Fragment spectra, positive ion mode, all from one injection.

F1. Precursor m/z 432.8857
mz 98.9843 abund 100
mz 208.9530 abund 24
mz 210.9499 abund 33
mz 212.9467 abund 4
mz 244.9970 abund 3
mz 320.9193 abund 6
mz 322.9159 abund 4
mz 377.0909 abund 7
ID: Likely inorganic or metal-containing ion. Confidence 0.80. Retention time: 9.9 min.

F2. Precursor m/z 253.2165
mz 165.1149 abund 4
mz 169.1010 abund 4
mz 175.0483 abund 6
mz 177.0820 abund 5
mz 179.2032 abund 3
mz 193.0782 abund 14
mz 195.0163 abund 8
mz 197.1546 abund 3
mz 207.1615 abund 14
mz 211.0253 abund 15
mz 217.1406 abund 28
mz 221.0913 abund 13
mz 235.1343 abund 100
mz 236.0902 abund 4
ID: The ion is C16H29O2+. This scan alone may not settle the call. Much of the strong signal is not assigned to this ion. Retention time: 9.9 min.

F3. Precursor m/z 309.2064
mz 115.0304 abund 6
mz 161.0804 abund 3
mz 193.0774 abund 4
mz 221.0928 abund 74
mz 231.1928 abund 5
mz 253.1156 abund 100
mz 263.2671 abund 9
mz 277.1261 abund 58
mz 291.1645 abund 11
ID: The ion is C18H29O4+. This scan alone may not settle the call. Much of the strong signal is not assigned to this ion. Retention time: 10.0 min.

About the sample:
Sample origin: Homo sapiens
Acquired on: LTQ Orbitrap Velos
Material: cultured lung cells, lipid extract
Treatment: mock infection
Time: 36 h
Method: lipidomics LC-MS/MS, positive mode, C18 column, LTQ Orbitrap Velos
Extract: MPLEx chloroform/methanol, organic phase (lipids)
Strain: Calu-3
Study: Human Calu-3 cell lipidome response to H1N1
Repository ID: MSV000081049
